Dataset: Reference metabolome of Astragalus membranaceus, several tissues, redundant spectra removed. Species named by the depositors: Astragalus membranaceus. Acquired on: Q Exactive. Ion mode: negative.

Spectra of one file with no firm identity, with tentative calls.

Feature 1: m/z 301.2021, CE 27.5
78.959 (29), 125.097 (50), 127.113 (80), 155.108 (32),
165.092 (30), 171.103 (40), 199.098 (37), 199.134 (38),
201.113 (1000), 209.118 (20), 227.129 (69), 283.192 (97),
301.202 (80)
Tentatively the lipid FA 16:1;O3 (C16H30O5, [M-H]-).
Peak assignments: 125.097 = C8H13O- loss of C8H16O4; 127.113 = C8H15O- loss of C8H14O4; 171.103 = C9H15O3- loss of C7H14O2; 201.113 = C10H17O4- loss of C6H12O; 227.129 = C12H19O4- loss of C4H10O; 283.192 = C16H27O4- loss of H2O; 301.202 = C16H29O5- (precursor)

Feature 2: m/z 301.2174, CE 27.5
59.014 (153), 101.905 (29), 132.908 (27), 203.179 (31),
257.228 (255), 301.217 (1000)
Tentatively the lipid FA 20:5 (C20H30O2, [M-H]-).
Peak assignments: 59.014 = C2H3O2-; 257.228 = C19H29- loss of CO2; 301.217 = C20H29O2- (precursor)

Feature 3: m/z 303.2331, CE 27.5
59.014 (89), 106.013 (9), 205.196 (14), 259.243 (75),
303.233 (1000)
C20H31O2-; most likely C20H32O2 as [M-H]-. No structure assigned.
Peak assignments: 59.014 = C2H3O2-; 205.196 = C15H25- loss of C5H6O2; 259.243 = C19H31- loss of CO2; 303.233 = C20H31O2- (precursor)

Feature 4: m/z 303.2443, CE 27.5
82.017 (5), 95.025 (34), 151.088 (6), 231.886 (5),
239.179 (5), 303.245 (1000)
Formula candidates: C19H31N2O- (score 0.78, explains 70%). The first would be C19H32N2O as [M-H]-. Under C19H31N2O-: fragment formulas: 151.088 C8H11N2O-, 95.025 C4H3N2O-.

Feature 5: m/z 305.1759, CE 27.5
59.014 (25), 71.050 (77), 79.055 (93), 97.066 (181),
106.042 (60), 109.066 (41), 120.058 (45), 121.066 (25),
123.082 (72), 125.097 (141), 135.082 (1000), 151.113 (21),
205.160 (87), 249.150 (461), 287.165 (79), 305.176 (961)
Tentatively the lipid FA 18:5;O2 (C18H26O4, [M-H]-).
Peak assignments: 71.050 = C4H7O-; 79.055 = C6H7-; 97.066 = C6H9O-; 109.066 = C7H9O- loss of C11H16O3; 123.082 = C8H11O- loss of C10H14O3; 125.097 = C8H13O- loss of C10H12O3; 135.082 = C9H11O- loss of C9H14O3; 205.160 = C14H21O- loss of C4H4O3; 249.150 = C15H21O3- loss of C3H4O; 287.165 = C18H23O3- loss of H2O; 305.176 = C18H25O4- (precursor)

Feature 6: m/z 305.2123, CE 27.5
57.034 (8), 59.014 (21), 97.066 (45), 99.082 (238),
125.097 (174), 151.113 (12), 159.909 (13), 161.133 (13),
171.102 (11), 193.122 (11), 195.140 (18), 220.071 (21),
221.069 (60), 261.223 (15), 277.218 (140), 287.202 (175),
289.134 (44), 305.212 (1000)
Tentatively the lipid FA 19:4;O (C19H30O3, [M-H]-).
Peak assignments: 59.014 = C2H3O2-; 97.066 = C6H9O-; 99.082 = C6H11O-; 125.097 = C8H13O- loss of C11H16O2; 151.113 = C10H15O- loss of C9H14O2; 161.133 = C12H17- loss of C7H12O3; 171.102 = C9H15O3- loss of C10H14; 195.140 = C12H19O2- loss of C7H10O; 261.223 = C18H29O- loss of CO2; 277.218 = C18H29O2- loss of CO; 287.202 = C19H27O2- loss of H2O; 305.212 = C19H29O3- (precursor)

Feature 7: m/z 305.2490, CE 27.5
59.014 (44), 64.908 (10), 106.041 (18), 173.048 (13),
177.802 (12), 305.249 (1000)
C20H33O2-; most likely C20H34O2 as [M-H]-. No structure assigned.

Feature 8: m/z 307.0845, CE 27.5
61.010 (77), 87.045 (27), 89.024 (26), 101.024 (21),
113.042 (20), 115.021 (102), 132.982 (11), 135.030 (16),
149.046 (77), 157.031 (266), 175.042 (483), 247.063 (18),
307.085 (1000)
Precursor loses C5H8O4 to 175.042. By mass alone: 149.046 C5H9O5-, 89.024 C3H5O3-, 87.045 C4H7O2-.

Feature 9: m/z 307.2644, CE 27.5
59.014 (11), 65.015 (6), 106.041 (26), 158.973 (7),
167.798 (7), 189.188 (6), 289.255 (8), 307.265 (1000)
Composition C20H35O2-; not identified further.

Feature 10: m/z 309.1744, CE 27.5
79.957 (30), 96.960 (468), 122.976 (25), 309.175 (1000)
[M-H]- of C14H30O5S; probably C12-ae1s (tentative), CCCCCCCCCCCCOCCOS(=O)(=O)O or a near isomer.
Structure candidates for C14H30O5S [M-H]-, most likely first: C12-ae1s (tentative), CCCCCCCCCCCCOCCOS(=O)(=O)O: 0.81; something else: 0.19
Peak assignments: 96.960 = HO4S-; 122.976 = C2H3O4S- loss of C12H26O; 309.175 = C14H29O5S- (precursor)

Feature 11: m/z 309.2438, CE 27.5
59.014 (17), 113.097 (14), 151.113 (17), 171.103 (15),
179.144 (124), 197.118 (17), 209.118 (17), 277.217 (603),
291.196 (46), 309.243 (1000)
C19H33O3-; most likely C19H34O3 as [M-H]-. No structure assigned.
Peak assignments: 179.144 = C12H19O- loss of C7H14O2; 277.217 = C18H29O2- loss of CH4O; 309.243 = C19H33O3- (precursor)

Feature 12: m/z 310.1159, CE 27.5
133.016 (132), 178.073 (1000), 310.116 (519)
Tentatively N2,N2-Dimethylguanosine, CN(C)c1nc2c(ncn2C2OC(CO)C(O)C2O)c(=O)[nH]1 or a related isomer (C12H17N5O5, [M-H]-).
Structure candidates for C12H17N5O5 [M-H]-, most likely first: N2,N2-Dimethylguanosine, CN(C)c1nc2c(ncn2C2OC(CO)C(O)C2O)c(=O)[nH]1: 0.29; something else: 0.71
Peak assignments: 178.073 = C7H8N5O- loss of C5H8O4; 310.116 = C12H16N5O5- (precursor)

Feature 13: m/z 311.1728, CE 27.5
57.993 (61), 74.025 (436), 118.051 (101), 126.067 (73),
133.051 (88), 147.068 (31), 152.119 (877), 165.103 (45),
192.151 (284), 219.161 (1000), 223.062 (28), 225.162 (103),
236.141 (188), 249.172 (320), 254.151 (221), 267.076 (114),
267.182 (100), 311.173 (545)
Precursor loses C2H5NO2 to 236.141. By mass alone: 152.119 C8H14N3-, 126.067 C5H8N3O-, 118.051 C4H8NO3-, 74.025 C2H4NO2-. Commonly read as 74.025 (glycinate), though other structures fit. Formula candidates: C14H23N4O4- (score 0.29, explains 83%).

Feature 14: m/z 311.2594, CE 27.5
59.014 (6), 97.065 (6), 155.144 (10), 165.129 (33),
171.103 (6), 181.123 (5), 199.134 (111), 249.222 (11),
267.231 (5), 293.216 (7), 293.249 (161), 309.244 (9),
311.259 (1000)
Tentatively the lipid FA 19:1;O (C19H36O3, [M-H]-).
Peak assignments: 155.144 = C10H19O- loss of C9H16O2; 165.129 = C11H17O- loss of C8H18O2; 199.134 = C11H19O3- loss of C8H16; 249.222 = C17H29O- loss of C2H6O2; 293.249 = C19H33O2- loss of H2O; 311.259 = C19H35O3- (precursor)

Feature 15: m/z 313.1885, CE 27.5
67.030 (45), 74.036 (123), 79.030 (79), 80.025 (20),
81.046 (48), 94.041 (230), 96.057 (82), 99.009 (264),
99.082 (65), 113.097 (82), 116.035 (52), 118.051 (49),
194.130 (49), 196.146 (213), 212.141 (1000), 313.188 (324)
By mass alone: 116.035 C4H6NO3-, 113.097 C7H13O-, 99.082 C6H11O-, 99.009 C4H3O3-, 96.057 C4H6N3-, 94.041 C4H4N3-, 79.030 C4H3N2-. Formula candidates: C14H25N4O4- (score 0.30, explains 98%).

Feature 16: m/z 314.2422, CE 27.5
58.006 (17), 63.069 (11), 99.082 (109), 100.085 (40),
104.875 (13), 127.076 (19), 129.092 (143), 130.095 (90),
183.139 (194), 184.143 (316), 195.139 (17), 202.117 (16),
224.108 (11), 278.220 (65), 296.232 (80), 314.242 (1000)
Precursor loses H2O to 296.232, 2 H2O to 278.220. By mass alone: 99.082 C6H11O-.

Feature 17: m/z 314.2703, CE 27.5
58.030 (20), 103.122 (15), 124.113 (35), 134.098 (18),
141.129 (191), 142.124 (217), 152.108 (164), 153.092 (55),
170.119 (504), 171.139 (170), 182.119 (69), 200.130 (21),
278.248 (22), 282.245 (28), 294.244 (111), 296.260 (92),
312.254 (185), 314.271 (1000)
Tentatively 9,10-dihydroxyoctadecanamide, CCCCCCCCC(O)C(O)CCCCCCCC(N)=O or a related isomer (C18H37NO3, [M-H]-).
Structure candidates for C18H37NO3 [M-H]-, most likely first: 9,10-dihydroxyoctadecanamide, CCCCCCCCC(O)C(O)CCCCCCCC(N)=O: 0.67; something else: 0.33
Peak assignments: 124.113 = C8H14N- loss of C10H22O3; 141.129 = C9H17O- loss of C9H19NO2; 142.124 = C8H16NO- loss of C10H20O2; 152.108 = C9H14NO- loss of C9H22O2; 153.092 = C9H13O2- loss of C9H23NO; 170.119 = C9H16NO2- loss of C9H20O; 171.139 = C10H19O2- loss of C8H17NO; 200.130 = C10H18NO3- loss of C8H18; 282.245 = C17H32NO2- loss of CH4O; 296.260 = C18H34NO2- loss of H2O; 314.271 = C18H36NO3- (precursor)

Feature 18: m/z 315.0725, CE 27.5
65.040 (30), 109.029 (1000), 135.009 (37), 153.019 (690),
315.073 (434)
Tentatively 2,3-dihydroxybenzoic acid 3-O-glucoside, O=C(O)c1cccc(OC2OC(CO)C(O)C(O)C2O)c1O or a related isomer (C13H16O9, [M-H]-).
Structure candidates for C13H16O9 [M-H]-, most likely first: 2,3-dihydroxybenzoic acid 3-O-glucoside, O=C(O)c1cccc(OC2OC(CO)C(O)C(O)C2O)c1O: 0.18; Protocatechuic acid 3-glucoside, O=C(O)c1ccc(O)c(OC2OC(CO)C(O)C(O)C2O)c1: 0.09; Protocatechuic acid 4-O-beta-glucoside, O=C(O)c1ccc(OC2OC(CO)C(O)C(O)C2O)c(O)c1: 0.06; something else: 0.67
Peak assignments: 109.029 = C6H5O2-; 153.019 = C7H5O4- loss of C6H10O5; 315.073 = C13H15O9- (precursor)

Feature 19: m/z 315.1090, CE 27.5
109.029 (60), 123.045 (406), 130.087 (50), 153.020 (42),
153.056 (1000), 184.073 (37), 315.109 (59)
Tentatively Cimidahurinine, OCCc1ccc(O)c(OC2OC(CO)C(O)C(O)C2O)c1 or a related isomer (C14H20O8, [M-H]-).
Structure candidates for C14H20O8 [M-H]-, most likely first: 2-Hydroxy-4-(2-hydroxyethyl)phenyl-beta-D-glucopyranoside, OCCc1ccc(OC2OC(CO)C(O)C(O)C2O)c(O)c1: 0.10; Cimidahurinine, OCCc1ccc(O)c(OC2OC(CO)C(O)C(O)C2O)c1: 0.05; something else: 0.85
Peak assignments: 109.029 = C6H5O2-; 123.045 = C7H7O2- loss of C7H12O6; 153.020 = C7H5O4- loss of C7H14O4; 153.056 = C8H9O3- loss of C6H10O5; 315.109 = C14H19O8- (precursor)

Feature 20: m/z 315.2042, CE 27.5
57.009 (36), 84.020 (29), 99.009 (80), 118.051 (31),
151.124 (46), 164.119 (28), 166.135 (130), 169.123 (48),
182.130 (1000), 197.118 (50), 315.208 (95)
Formula candidates: C14H27N4O4- (score 0.62, explains 97%). The first would be C14H28N4O4 as [M-H]-. Under C14H27N4O4-: assigned ions: 197.118 C11H17O3-, 182.130 C9H16N3O-, 169.123 C10H17O2-, 166.135 C9H16N3-, 151.124 C9H15N2-, 99.009 C4H3O3-.

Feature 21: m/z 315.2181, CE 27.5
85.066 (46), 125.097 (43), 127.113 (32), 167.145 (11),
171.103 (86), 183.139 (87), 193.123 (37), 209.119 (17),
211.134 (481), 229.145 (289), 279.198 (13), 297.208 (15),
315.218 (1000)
Tentatively the lipid FA 17:1;O3 (C17H32O5, [M-H]-).
Peak assignments: 85.066 = C5H9O-; 125.097 = C8H13O- loss of C9H18O4; 127.113 = C8H15O- loss of C9H16O4; 171.103 = C9H15O3- loss of C8H16O2; 183.139 = C11H19O2- loss of C6H12O3; 211.134 = C12H19O3- loss of C5H12O2; 229.145 = C12H21O4- loss of C5H10O; 315.218 = C17H31O5- (precursor)

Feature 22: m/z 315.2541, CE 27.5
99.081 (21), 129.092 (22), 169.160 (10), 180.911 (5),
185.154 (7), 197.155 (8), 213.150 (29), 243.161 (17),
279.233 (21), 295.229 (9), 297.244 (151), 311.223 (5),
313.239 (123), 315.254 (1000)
Tentatively 12,13-dihydroxy stearic acid, CCCCCC(O)C(O)CCCCCCCCCCC(=O)O or a related isomer (C18H36O4, [M-H]-).
Structure candidates for C18H36O4 [M-H]-, most likely first: 12,13-dihydroxy stearic acid, CCCCCC(O)C(O)CCCCCCCCCCC(=O)O: 0.69; CCCCCC(O)CCCCC(O)CCCCCCC(=O)O (in silico): 0.03; something else: 0.28
Peak assignments: 99.081 = C6H11O-; 129.092 = C7H13O2- loss of C11H22O2; 169.160 = C11H21O- loss of C7H14O3; 197.155 = C12H21O2- loss of C6H14O2; 213.150 = C12H21O3- loss of C6H14O; 243.161 = C13H23O4- loss of C5H12; 279.233 = C18H31O2- loss of 2 H2O; 297.244 = C18H33O3- loss of H2O; 315.254 = C18H35O4- (precursor)

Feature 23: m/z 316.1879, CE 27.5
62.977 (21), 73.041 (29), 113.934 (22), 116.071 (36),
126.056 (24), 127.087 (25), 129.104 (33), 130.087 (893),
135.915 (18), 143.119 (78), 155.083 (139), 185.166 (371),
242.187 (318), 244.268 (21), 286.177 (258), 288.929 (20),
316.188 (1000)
Tentatively Ser-Val-Leu, CC(C)CC(NC(=O)C(NC(=O)C(N)CO)C(C)C)C(=O)O or a related isomer (C14H27N3O5, [M-H]-).
Peak assignments: 116.071 = C5H10NO2-; 130.087 = C6H12NO2- loss of C8H14N2O3; 143.119 = C7H15N2O- loss of C7H11NO4; 155.083 = C7H11N2O2- loss of C7H15NO3; 185.166 = C10H21N2O- loss of C4H5NO4; 242.187 = C12H24N3O2- loss of C2H2O3; 286.177 = C13H24N3O4- loss of CH2O; 316.188 = C14H26N3O5- (precursor)

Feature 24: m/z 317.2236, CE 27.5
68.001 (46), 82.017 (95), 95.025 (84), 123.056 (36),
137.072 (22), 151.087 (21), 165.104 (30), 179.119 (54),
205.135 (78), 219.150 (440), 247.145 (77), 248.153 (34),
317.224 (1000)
Formula candidates: C19H29N2O2- (score 0.90, explains 91%). The first would be C19H30N2O2 as [M-H]-. Under C19H29N2O2-: peaks explained: 247.145 C14H19N2O2-, 219.150 C13H19N2O-, 205.135 C12H17N2O-, 179.119 C10H15N2O-, 165.104 C9H13N2O-, 151.087 C8H11N2O-, 137.072 C7H9N2O-, 123.056 C6H7N2O-, 95.025 C4H3N2O-.

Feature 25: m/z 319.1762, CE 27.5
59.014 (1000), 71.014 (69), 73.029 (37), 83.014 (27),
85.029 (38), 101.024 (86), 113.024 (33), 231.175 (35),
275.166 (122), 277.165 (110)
C15H27O7-; most likely C15H28O7 as [M-H]-. No structure assigned.
Peak assignments: 59.014 = C2H3O2-; 71.014 = C3H3O2-; 101.024 = C4H5O3-
